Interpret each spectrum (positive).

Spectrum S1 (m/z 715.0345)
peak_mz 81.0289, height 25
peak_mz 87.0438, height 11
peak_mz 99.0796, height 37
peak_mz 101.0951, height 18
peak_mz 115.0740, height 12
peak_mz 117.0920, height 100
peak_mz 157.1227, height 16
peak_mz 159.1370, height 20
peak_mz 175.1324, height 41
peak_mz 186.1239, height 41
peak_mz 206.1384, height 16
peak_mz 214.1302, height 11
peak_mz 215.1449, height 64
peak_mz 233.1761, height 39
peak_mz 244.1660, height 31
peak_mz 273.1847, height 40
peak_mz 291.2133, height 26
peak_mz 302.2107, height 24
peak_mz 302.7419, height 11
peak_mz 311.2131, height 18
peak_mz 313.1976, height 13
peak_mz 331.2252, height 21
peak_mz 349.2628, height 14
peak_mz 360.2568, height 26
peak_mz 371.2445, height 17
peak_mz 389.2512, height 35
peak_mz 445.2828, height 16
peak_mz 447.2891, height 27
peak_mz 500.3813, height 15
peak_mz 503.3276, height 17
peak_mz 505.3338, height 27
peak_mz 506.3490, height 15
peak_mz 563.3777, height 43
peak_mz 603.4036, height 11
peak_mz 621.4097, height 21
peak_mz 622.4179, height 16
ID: Fragments with one fitting formula: 157.1227 C9H17O2+, 87.0438 C4H7O2+. Retention time: 8.2 min.

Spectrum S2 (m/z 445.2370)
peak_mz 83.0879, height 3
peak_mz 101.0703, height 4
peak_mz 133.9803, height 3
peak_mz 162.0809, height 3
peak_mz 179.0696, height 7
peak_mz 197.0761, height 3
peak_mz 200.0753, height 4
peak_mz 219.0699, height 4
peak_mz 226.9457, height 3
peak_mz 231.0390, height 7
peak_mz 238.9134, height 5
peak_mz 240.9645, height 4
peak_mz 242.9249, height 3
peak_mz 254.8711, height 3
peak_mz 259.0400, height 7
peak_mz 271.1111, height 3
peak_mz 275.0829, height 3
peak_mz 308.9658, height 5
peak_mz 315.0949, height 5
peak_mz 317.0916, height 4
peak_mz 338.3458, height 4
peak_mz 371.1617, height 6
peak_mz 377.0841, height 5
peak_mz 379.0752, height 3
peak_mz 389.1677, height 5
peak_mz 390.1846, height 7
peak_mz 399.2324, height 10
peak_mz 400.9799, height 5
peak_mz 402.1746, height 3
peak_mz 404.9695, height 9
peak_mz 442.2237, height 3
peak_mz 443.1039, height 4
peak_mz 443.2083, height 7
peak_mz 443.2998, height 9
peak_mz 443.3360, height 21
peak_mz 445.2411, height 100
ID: Neutral losses: CH2O2 to 399.2324. Fragments with one fitting formula: 101.0703 C4H9N2O+. Retention time: 10.7 min.

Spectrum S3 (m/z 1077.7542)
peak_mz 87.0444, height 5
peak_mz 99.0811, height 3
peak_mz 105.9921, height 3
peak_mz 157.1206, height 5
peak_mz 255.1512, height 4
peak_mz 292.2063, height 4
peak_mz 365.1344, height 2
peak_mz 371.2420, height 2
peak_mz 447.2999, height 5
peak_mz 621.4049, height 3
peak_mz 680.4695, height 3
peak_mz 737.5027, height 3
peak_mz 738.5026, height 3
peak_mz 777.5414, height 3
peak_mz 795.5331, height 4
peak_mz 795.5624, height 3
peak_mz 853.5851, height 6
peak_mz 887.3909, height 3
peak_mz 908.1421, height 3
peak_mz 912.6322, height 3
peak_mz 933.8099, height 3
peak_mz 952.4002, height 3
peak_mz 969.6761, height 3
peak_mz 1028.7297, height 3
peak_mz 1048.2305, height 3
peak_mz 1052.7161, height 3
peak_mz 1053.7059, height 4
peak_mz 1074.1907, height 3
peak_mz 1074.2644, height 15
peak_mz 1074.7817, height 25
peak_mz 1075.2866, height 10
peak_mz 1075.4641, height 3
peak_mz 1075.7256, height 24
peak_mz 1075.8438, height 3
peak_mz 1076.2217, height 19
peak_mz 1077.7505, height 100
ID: Fragments with one fitting formula: 99.0811 C6H11O+, 87.0444 C4H7O2+. Retention time: 10.8 min.

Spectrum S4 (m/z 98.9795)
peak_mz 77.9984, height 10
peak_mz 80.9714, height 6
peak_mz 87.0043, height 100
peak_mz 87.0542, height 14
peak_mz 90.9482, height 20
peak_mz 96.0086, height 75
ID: No annotation. Retention time: 11.4 min.

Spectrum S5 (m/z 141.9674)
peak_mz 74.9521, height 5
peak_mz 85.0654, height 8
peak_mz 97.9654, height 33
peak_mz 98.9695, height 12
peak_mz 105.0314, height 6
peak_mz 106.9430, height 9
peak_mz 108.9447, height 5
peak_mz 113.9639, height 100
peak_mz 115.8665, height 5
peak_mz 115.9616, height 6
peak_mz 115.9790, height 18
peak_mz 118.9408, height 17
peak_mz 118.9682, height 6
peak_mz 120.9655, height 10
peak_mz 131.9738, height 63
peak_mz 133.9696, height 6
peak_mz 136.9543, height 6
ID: Likely inorganic or metal-containing ion. Retention time: 12.3 min.

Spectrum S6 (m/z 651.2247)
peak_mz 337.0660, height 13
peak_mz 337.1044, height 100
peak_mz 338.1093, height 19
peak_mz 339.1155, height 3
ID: Ion formula probably C36H36NaO10+. Retention time: 12.6 min.
Peak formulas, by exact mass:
- 337.1044 = C18H18NaO5+

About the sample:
Source: Homo sapiens
Mass spectrometer: maXis
Material: feces
Data set: Danone fermentation study
